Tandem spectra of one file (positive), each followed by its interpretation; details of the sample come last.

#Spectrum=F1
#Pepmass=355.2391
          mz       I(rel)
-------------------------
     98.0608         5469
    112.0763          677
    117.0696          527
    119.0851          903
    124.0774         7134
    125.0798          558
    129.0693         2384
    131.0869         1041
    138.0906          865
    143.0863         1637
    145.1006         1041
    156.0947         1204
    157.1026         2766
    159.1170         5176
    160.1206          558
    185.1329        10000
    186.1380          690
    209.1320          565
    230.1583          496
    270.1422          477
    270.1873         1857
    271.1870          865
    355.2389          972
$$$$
Best ion formula, uncertain: C22H31N2O2+. Confidence 0.77. Observed at 5.1 min.
Annotated peaks: 355.2389: C22H31N2O2+ precursor; 270.1873: C18H24NO+ loss of C4H7NO; 185.1329: C14H17+; 159.1170: C12H15+; 157.1026: C12H13+; 156.0947: C12H12+•; 143.0863: C11H11+; 131.0869: C10H11+; 119.0851: C9H11+; 117.0696: C9H9+; 112.0763: C6H10NO+; 98.0608: C5H8NO+

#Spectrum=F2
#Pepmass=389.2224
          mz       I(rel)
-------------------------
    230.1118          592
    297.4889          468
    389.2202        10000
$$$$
Best ion formula, uncertain: C23H30N2NaO2+. A better scan would help confirm this. Observed at 5.3 min.

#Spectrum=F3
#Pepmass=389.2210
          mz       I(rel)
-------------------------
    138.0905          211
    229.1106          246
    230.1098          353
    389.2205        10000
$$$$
Best ion formula, uncertain: C23H30N2NaO2+. A better scan would help confirm this. Confidence 0.78. Observed at 5.4 min.
Annotated peaks: 389.2205: C23H30N2NaO2+ precursor; 229.1106: C14H15NO2+•; 138.0905: C6H13NNaO+

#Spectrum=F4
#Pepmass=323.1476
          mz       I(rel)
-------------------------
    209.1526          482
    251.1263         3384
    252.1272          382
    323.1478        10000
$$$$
Ion C15H24NaO6+, likely [M+Na]+ of C15H24O6; structure open. Confidence 0.78. Observed at 5.5 min.
Candidates for C15H24O6 [M+Na]+, with the chance of each: 2-[2-(2-prop-2-enoyloxypropoxy)propoxy]propyl prop-2-enoate, C=CC(=O)OCC(C)OCC(C)OCC(C)OC(=O)C=C 0.14; C=CC(=O)OC(C)COCC(C)OCC(C)OC(=O)C=C 0.04; other 0.82
Annotated peaks: 323.1478: C15H24NaO6+ precursor; 251.1263: C12H20NaO4+ loss of C3H4O2; 209.1526: C11H22NaO2+

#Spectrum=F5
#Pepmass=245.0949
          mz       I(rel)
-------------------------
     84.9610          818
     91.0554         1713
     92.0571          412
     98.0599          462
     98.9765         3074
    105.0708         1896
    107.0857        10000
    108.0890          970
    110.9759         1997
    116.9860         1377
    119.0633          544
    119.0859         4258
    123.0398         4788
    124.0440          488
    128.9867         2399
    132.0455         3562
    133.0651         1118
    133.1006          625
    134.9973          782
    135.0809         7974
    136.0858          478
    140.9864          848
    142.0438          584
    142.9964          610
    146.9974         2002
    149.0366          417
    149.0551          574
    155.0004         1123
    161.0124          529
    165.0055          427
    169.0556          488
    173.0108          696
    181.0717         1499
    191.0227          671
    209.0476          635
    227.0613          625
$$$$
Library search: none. No formula scored well. By mass alone: 119.0859 C9H11+, 107.0857 C8H11+, 105.0708 C8H9+, 91.0554 C7H7+. Commonly read as 91.0554 (benzyl or tropylium), though other structures fit. Observed at 5.7 min.

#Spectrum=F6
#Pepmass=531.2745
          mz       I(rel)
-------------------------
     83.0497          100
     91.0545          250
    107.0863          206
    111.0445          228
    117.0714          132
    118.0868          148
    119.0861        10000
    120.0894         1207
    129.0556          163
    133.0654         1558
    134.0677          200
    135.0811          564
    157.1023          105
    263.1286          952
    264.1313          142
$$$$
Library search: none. Tentative formulas, best first: C25H43N2O8S+ (score 0.10, explains 96%). By mass alone: 119.0861 C9H11+. Observed at 5.7 min.

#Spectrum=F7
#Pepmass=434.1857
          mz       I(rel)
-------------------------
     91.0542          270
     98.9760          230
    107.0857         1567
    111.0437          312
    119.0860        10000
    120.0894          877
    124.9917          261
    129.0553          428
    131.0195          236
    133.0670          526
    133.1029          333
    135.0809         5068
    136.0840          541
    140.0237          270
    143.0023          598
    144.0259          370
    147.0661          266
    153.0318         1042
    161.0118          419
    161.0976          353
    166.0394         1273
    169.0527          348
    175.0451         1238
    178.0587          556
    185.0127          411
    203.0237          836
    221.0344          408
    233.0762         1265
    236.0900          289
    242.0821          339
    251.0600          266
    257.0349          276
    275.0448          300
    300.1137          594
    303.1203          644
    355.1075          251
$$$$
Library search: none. No formula scored well. By mass alone: 119.0860 C9H11+, 107.0857 C8H11+. Observed at 5.7 min.

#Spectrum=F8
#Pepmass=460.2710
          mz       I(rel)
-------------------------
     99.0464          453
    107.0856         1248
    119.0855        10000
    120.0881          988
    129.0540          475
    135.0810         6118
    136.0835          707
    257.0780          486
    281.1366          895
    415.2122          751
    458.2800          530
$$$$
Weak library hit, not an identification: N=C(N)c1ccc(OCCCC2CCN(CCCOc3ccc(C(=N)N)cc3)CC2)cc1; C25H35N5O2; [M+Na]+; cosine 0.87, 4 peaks. No formula scored well. By mass alone: 119.0855 C9H11+, 107.0856 C8H11+. Observed at 5.8 min.

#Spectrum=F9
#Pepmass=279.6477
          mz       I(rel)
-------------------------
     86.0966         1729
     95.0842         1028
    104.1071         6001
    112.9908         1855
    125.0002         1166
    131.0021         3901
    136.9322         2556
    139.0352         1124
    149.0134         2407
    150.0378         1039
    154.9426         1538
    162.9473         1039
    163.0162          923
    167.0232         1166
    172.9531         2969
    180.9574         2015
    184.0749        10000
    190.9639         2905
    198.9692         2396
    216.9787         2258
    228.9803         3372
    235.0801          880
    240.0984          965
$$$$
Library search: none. No formula scored well. Observed at 6.2 min.

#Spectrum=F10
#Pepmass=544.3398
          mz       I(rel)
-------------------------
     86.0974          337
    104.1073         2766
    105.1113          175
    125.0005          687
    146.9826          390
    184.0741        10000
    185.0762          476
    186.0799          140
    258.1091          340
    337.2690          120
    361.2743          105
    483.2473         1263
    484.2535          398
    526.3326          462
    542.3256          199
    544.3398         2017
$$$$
Probably LPC 20:4, C28H50NO7P, as [M+H]+. Confidence 0.73. Observed at 6.2 min.
Annotated peaks: 544.3398: C28H51NO7P+ precursor; 526.3326: C28H49NO6P+ loss of H2O; 184.0741: C5H15NO4P+; 125.0005: C2H6O4P+; 104.1073: C5H14NO+

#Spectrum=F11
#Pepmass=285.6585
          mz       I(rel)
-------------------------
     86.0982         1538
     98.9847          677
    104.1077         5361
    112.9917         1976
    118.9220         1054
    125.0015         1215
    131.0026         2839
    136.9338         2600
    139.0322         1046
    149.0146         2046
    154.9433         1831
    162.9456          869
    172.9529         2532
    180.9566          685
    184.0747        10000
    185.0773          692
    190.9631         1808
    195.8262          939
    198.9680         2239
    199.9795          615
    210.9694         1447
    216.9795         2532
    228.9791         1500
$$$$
Reads as inorganic or metal-containing ion. A better scan would help confirm this. Confidence 0.77. Observed at 6.4 min.

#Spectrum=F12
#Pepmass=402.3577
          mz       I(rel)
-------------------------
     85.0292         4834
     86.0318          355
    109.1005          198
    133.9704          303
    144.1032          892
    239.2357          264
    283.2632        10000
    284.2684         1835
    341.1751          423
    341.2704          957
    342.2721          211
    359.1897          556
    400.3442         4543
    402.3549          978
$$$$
Tentatively 2-hexadecanoyloxyethyl-bis(2-hydroxyethyl)-methylazanium, CCCCCCCCCCCCCCCC(=O)OCC[N+](C)(CCO)CCO or a related isomer (C23H48NO4, [M]+). A better scan would help confirm this. Confidence 0.64. Observed at 6.8 min.
Candidates, with the chance of each: 2-hexadecanoyloxyethyl-bis(2-hydroxyethyl)-methylazanium, CCCCCCCCCCCCCCCC(=O)OCC[N+](C)(CCO)CCO as [M]+ 0.64; 2-[2-[2-(methylamino)ethoxy]ethoxy]ethyl hexadecanoate, CCCCCCCCCCCCCCCC(=O)OCCOCCOCCNC as [M+H]+ 0.03; other 0.33
Annotated peaks: 283.2632: C18H35O2+; 144.1032: C7H14NO2+; 85.0292: C4H5O2+

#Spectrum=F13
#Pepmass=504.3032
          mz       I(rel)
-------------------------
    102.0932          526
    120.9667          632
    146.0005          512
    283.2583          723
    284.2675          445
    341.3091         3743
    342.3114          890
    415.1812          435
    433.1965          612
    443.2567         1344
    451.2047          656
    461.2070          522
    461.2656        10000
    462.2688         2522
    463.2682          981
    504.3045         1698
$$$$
Tentatively the lipid LPE 18:0 (C23H48NO7P, [M+Na]+). A better scan would help confirm this. Confidence 0.57. Observed at 7.0 min.
Annotated peaks: 504.3045: C23H48NNaO7P+ precursor; 461.2656: C21H43NaO7P+ loss of C2H5N; 443.2567: C21H41NaO6P+ loss of C2H7NO; 146.0005: C4H5NO3P+

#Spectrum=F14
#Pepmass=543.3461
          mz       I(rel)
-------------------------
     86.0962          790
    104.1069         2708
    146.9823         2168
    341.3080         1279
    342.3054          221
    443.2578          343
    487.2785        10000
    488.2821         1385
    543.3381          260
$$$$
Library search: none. No formula scored well. By mass alone: 104.1069 C5H14NO+, 86.0962 C5H12N+. Commonly read as 104.1069 (choline), though other structures fit. Observed at 7.1 min.

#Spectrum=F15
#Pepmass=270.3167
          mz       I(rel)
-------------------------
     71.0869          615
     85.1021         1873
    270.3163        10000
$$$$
Ion formula C18H40N+; adduct and structure open. Likely class: Organonitrogen compounds. Confidence 1.00. Observed at 7.3 min.
Annotated peaks: 270.3163: C18H40N+ precursor; 85.1021: C6H13+; 71.0869: C5H11+

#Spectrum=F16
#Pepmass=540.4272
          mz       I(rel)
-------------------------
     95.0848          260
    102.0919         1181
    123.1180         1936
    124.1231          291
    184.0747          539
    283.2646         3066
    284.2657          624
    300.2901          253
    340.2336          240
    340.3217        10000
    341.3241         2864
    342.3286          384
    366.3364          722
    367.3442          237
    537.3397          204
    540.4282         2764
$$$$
Ion C31H58NO6+, likely [M+H]+ of C31H57NO6; structure open. Likely class: Fatty Acyls. Confidence 0.81. Observed at 7.3 min.
Candidates for C31H57NO6 [M+H]+, with the chance of each: CCCCCCCCCCCCCCCC(=O)OCCN1C(C)(C)CC(OC(=O)CCC(=O)O)CC1(C)C (in silico) 0.23; other 0.77
Annotated peaks: 540.4282: C31H58NO6+ precursor; 366.3364: C23H44NO2+; 340.3217: C21H42NO2+; 283.2646: C18H35O2+; 123.1180: C9H15+; 102.0919: C5H12NO+

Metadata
Organism: Mus musculus
Mass spectrometer: impact
Preparation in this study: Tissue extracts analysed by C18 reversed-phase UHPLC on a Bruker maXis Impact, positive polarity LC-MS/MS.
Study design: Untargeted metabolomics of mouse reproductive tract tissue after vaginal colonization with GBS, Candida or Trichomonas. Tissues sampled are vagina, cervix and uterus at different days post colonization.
Treatment: Trichomonas colonization
Method: C18 RP-UHPLC positive maXis Impact
Material: cervix
Keywords: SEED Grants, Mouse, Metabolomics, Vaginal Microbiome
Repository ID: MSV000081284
